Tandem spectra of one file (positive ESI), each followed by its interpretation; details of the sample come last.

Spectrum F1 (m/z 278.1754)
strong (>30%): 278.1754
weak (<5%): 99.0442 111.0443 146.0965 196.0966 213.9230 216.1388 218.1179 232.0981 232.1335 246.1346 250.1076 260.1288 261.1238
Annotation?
Likely formula C16H23NO3 ([M+H]+, ion C16H24NO3+). Confidence 0.73. Observed at 1.5 min.
Peak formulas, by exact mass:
  278.1754 C16H24NO3+ (precursor)
  232.1335 C14H18NO2+ loss of C2H6O
  218.1179 C13H16NO2+ loss of C3H8O
  216.1388 C14H18NO+ loss of C2H6O2
  196.0966 C10H14NO3+ loss of C6H10
  146.0965 C10H12N+
  111.0443 C6H7O2+
  99.0442 C5H7O2+

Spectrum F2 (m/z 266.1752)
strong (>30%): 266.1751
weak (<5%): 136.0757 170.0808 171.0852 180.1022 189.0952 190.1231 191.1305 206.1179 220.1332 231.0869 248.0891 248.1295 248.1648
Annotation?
Composition C15H24NO3+; not identified further. Confidence 0.92. Observed at 1.5 min.
Peak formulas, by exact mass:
  266.1751 C15H24NO3+ (precursor)
  248.1648 C15H22NO2+ loss of H2O
  220.1332 C13H18NO2+ loss of C2H6O
  206.1179 C12H16NO2+ loss of C3H8O
  191.1305 C12H17NO+•
  190.1231 C12H16NO+ loss of C3H8O2
  180.1022 C10H14NO2+ loss of C5H10O
  170.0808 C8H12NO3+ loss of C7H12
  136.0757 C8H10NO+

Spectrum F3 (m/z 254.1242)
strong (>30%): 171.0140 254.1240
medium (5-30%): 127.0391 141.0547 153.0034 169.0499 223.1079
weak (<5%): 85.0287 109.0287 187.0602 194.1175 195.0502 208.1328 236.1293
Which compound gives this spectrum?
No confident formula. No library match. Observed at 1.0 min.

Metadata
Source given for the study: environmental samples
Mass spectrometer: Q Exactive
Preparation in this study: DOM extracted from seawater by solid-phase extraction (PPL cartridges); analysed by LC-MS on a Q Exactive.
Setting: coral reef
Material: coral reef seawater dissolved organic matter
Method: Q Exactive LC-MS
Extract: solid-phase extraction (PPL)
Study: DOM - Curacao Coral Reef
Repository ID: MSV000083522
